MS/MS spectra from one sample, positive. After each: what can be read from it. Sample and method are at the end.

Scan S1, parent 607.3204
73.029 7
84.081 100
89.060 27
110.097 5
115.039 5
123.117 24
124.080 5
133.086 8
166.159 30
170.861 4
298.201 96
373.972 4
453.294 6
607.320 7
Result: Small ions: 166.159 C11H20N+, 133.086 C6H13O3+, 123.117 C9H15+, 89.060 C4H9O2+, 84.081 C5H10N+. Possible markers: 89.060 (polyethylene glycol unit), 84.081 (lysine or pipecolate immonium). Candidate ion formulas, none certain: C31H47N2O10+ (score 0.11, explains 88%). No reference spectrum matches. tR 5.1 min.

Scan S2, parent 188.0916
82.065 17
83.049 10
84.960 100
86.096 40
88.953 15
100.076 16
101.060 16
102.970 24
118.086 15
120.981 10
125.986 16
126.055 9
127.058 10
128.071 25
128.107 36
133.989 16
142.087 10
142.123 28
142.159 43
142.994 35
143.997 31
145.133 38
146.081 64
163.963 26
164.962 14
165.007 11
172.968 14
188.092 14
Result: Losses from the precursor: C2H2O to 146.081, C2H4O2 to 128.071. Assigned ions: 146.081 C6H12NO3+, 128.071 C6H10NO2+, 86.096 C5H12N+. Best ion formula, uncertain: C8H14NO4+. Some main peaks are unassigned, so the spectrum may be mixed. tR 5.2 min.

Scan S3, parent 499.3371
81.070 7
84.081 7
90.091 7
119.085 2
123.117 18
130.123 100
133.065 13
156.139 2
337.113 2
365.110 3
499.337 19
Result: Small ions: 130.123 C7H16NO+, 123.117 C9H15+, 90.091 C4H12NO+, 84.081 C5H10N+, 81.070 C6H9+. Candidate ion formulas, none certain: C26H47N2O7+ (score 0.41, explains 69%). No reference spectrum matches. tR 5.2 min.

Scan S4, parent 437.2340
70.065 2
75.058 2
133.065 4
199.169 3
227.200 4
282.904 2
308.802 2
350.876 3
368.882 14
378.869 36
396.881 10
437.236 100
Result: Best ion formula, uncertain: C18H38NaO10+. Another ion of the same compound would help confirm this. tR 5.2 min.

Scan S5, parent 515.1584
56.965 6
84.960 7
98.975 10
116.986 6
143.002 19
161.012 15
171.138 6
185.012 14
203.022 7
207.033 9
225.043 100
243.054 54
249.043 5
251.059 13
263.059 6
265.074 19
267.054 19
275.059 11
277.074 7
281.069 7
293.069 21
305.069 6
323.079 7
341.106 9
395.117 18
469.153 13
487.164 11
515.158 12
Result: Losses from the precursor: CO to 487.164, CH2O2 to 469.153. Formula: undetermined. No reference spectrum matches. tR 5.2 min.

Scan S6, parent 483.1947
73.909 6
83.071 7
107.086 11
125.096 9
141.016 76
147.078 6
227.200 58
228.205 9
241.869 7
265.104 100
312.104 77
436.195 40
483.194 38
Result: Small ions: 125.096 C8H13O+, 107.086 C8H11+. Candidate ion formulas, none certain: C20H32N2NaO10+ (score 0.26, explains 82%). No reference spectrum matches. tR 5.2 min.

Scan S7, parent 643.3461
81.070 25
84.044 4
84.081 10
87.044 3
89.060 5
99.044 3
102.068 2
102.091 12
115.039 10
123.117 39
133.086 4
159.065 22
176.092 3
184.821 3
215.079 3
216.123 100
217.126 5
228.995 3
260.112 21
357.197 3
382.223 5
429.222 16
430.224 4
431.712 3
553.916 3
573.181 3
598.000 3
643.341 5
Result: Small ions: 123.117 C9H15+, 115.039 C5H7O3+, 102.091 C5H12NO+, 84.081 C5H10N+, 81.070 C6H9+. Formula: undetermined. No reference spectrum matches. tR 5.2 min.

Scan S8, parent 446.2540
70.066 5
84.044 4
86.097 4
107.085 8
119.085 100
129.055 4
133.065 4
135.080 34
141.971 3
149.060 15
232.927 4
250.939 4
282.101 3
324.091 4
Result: Assigned ions: 135.080 C9H11O+, 119.085 C9H11+. Ion C25H36NO6+, likely [M+NH4]+ of C25H32O6; structure open. tR 5.3 min.
Possible structures for C25H32O6 [M+NH4]+ (probability): Cc1ccc(C2OC(C(O)CO)C3OC(c4ccc(C)c(C)c4)OC(C)C3O2)cc1C (0.13) | Cc1ccc(C2OC3COC(c4ccc(C(C)C)cc4)OC3C(C(O)CO)O2)cc1C (0.09) | Cc1ccc(C2OCC3OC(c4ccc(C(C)C)cc4)OC(C(O)CO)C3O2)cc1C (0.05) | not listed (0.73)

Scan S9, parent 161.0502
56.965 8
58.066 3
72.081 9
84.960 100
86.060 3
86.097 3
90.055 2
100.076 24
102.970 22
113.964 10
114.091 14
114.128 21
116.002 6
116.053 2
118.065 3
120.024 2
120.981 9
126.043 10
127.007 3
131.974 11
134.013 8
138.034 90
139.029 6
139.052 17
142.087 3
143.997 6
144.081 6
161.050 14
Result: Small ions: 100.076 C5H10NO+. Formula: undetermined. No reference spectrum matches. tR 5.3 min.

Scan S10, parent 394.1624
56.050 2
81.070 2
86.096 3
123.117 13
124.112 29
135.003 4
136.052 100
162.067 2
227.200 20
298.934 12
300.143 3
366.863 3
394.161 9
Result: Small ions: 124.112 C8H14N+, 123.117 C9H15+. Candidate ion formulas, none certain: C16H29NO8P+ (score 0.14, explains 75%). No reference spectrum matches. tR 5.4 min.

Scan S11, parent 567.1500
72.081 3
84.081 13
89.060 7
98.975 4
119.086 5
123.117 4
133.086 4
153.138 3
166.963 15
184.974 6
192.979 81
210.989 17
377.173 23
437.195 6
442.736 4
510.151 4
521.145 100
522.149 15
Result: Losses from the precursor: CH2O2 to 521.145. Small ions: 89.060 C4H9O2+, 84.081 C5H10N+. Formula: undetermined. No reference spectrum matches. tR 5.5 min.

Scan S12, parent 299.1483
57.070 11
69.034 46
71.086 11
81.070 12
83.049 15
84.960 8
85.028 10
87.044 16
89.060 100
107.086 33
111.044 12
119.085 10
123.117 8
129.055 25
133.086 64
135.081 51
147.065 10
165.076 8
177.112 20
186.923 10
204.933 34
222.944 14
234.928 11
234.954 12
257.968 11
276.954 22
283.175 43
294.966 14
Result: Fragment formulas: 135.081 C9H11O+, 133.086 C6H13O3+, 89.060 C4H9O2+. Best ion formula, uncertain: C15H23O6+. tR 5.5 min.

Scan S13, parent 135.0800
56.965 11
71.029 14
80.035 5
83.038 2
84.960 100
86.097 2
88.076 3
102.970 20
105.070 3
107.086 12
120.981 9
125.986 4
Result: Losses from the precursor: CO to 107.086. Composition C9H11O+; not identified further. May be an in-source fragment. Some main peaks are unassigned, so the spectrum may be mixed. tR 5.5 min.

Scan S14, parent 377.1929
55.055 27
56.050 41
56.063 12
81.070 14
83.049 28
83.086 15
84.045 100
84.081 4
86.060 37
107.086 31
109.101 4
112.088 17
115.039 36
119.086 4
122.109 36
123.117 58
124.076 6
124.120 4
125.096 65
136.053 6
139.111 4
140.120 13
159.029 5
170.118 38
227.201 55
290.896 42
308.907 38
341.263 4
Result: Best ion formula, uncertain: C19H30NaO6+. A better scan would help confirm this. tR 5.6 min.

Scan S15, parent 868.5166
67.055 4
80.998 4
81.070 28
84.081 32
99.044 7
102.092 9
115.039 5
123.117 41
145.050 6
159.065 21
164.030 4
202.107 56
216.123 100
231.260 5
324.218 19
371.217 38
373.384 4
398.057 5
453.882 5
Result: Small ions: 123.117 C9H15+, 102.092 C5H12NO+, 99.044 C5H7O2+, 84.081 C5H10N+, 81.070 C6H9+. Possible markers: 84.081 (lysine or pipecolate immonium). Formula: undetermined. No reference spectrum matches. tR 5.6 min.

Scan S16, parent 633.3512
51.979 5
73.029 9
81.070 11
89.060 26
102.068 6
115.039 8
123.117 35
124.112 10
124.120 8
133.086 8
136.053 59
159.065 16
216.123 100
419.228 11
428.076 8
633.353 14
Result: Small ions: 124.112 C8H14N+, 123.117 C9H15+, 89.060 C4H9O2+, 81.070 C6H9+, 73.029 C3H5O2+. Possible markers: 89.060 (polyethylene glycol unit). Formula: undetermined. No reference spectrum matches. tR 5.7 min.

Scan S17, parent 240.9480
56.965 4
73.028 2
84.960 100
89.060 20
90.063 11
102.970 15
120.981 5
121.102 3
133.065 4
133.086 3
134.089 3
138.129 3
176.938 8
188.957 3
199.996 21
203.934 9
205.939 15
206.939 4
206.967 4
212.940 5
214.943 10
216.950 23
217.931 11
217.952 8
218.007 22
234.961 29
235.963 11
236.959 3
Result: Likely inorganic or metal-containing ion. tR 5.8 min.

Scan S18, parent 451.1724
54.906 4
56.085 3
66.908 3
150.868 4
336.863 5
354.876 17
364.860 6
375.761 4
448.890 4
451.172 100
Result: Best ion formula, uncertain: C24H28NaO7+. Another ion of the same compound would help confirm this. tR 5.8 min.

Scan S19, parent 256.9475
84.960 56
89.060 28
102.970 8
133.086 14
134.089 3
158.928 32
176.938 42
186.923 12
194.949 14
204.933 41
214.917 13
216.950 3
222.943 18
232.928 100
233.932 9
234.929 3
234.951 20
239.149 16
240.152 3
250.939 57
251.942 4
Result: Likely inorganic or metal-containing ion. tR 5.8 min.

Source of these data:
MS platform: Q Exactive
Study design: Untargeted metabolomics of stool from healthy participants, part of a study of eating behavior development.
Method: C18 RP-UHPLC, Q Exactive, positive mode
Run type: blank
Title: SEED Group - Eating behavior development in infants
Keywords: Metabolomics
Repository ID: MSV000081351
